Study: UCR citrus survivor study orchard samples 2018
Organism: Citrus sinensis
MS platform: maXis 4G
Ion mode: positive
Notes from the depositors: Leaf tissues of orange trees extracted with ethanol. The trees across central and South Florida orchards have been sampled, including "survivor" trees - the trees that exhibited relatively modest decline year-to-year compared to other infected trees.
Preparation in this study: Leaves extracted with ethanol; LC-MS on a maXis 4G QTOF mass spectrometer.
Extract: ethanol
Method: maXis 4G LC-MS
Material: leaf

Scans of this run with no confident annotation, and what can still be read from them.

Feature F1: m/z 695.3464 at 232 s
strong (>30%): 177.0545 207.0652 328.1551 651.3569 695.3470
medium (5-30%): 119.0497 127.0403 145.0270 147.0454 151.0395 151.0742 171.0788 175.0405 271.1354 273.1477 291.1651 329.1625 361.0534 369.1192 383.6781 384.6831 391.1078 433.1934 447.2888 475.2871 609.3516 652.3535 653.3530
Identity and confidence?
Mass differences fit CO2 to 651.3569. Formula: undetermined. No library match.

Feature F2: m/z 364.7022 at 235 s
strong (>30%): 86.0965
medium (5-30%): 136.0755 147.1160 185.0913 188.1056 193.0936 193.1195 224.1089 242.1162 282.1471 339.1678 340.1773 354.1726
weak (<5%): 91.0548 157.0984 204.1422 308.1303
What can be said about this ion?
By mass alone: 136.0755 C8H10NO+, 86.0965 C5H12N+. Often a marker: 136.0755 (tyrosine immonium), 86.0965 (leucine or isoleucine immonium); isomers are possible. Formula: undetermined. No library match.

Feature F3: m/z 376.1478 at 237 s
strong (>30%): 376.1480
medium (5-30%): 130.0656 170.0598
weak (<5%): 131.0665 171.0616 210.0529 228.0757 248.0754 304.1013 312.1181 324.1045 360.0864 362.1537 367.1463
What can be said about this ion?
Tentative formulas, best first: C16H21F3N3O4+, score 0.88. The first would be C16H20F3N3O4 as [M+H]+. If C16H21F3N3O4+: assigned ions: 312.1181 C11H17F3N3O4+, 210.0529 C11H7F3N+, 170.0598 C11H8NO+. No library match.

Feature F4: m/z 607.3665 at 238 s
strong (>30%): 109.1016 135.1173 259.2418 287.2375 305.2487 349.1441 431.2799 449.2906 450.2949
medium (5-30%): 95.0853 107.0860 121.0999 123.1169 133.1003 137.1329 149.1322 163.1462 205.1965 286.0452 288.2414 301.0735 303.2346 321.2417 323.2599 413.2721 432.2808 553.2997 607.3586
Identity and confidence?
By mass alone: 149.1322 C11H17+, 137.1329 C10H17+, 135.1173 C10H15+, 123.1169 C9H15+, 109.1016 C8H13+, 107.0860 C8H11+, 95.0853 C7H11+. Formula: undetermined. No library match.

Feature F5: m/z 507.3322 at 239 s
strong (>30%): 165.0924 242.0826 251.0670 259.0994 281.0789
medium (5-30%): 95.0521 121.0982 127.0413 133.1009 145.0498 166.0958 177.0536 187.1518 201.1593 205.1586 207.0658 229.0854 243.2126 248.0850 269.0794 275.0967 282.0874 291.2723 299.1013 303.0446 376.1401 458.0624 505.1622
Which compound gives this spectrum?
Best ion formula, uncertain: C29H47O7+. This scan alone may not settle the call. Much of the strong signal is not assigned to this ion.

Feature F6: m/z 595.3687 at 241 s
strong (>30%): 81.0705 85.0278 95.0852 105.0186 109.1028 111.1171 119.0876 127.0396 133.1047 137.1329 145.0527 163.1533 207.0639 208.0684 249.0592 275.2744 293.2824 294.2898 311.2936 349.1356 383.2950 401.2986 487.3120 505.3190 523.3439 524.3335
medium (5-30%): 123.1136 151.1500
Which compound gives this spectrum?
C29H55O12+; most likely C29H54O12 as [M+H]+. No structure assigned.

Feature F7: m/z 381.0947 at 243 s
strong (>30%): 381.0945 [precursor]
medium (5-30%): 313.1440 366.0700 [C18H15NaO7+•]
weak (<5%): 85.0683 145.0999 148.0749 162.1896 175.1591 177.0565 209.0652 [C7H13O7+] 211.1515 215.0687 [C11H12NaO3+] 219.0198 239.0902 247.1116 257.0781 [C13H14NaO4+] 282.1431 286.0465 314.1547 323.0622 326.0988 348.0612 353.2139 360.1866 360.3746 363.2549 367.0703 378.6591
What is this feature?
C19H18NaO7+; most likely C19H18O7 as [M+Na]+. No structure assigned. (p = 0.83)

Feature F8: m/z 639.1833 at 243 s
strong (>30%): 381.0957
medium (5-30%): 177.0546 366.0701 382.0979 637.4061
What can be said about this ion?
Best ion formula, uncertain: C33H31N6O4S2+. This scan alone may not settle the call. (p = 0.62)
